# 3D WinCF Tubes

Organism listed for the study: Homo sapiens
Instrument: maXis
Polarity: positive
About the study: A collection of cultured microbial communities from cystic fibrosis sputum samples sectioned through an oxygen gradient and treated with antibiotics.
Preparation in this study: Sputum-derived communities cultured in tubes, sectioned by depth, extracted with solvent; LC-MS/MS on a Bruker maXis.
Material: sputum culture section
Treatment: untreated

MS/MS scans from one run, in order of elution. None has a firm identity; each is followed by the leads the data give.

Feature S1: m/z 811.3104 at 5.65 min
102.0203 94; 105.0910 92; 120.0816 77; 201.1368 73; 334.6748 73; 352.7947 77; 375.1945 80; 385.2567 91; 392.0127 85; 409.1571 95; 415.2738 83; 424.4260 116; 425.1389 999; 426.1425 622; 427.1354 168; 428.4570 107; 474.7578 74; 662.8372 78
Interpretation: By mass alone: 120.0816 C8H10N+, 105.0910 C5H13O2+.

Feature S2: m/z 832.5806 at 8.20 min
95.0015 144; 184.0739 999; 252.2656 154 C17H34N+; 264.2691 199 C18H34N+; 265.2781 227; 267.2840 149; 462.2931 158; 551.5008 190; 572.4423 144; 575.5161 160; 577.5124 172; 579.4598 158; 629.5516 154 C41H73O4+; 649.5206 160 C43H69O4+; 652.6160 204; 688.6028 149; 773.5054 149 C43H75NaO8P+; 832.5844 339 C46H84NNaO8P+ precursor
Interpretation: Tentative composition C46H84NNaO8P+. Another ion of the same compound would help confirm this.

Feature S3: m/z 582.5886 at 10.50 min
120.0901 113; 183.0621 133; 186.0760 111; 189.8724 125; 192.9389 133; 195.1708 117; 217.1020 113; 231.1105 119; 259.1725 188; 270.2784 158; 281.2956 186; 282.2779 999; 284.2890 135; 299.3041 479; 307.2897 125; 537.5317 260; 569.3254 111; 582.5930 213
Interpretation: Neutral losses: C2H7N to 537.5317.

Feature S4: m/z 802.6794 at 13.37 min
95.0828 59; 120.9654 67; 124.9988 58; 184.0733 999; 324.0114 60; 337.3019 55; 446.2529 61; 458.1010 60; 474.8487 55; 476.2965 58; 519.2748 80; 521.2496 113; 537.2649 112; 539.2597 69; 619.5236 55; 659.5658 59 C39H80O5P+; 717.6199 66 C41H86N2O5P+; 759.4014 69
Interpretation: A weak lead: SM 40:2;O2, C45H89N2O6P, [M+NH4]+.
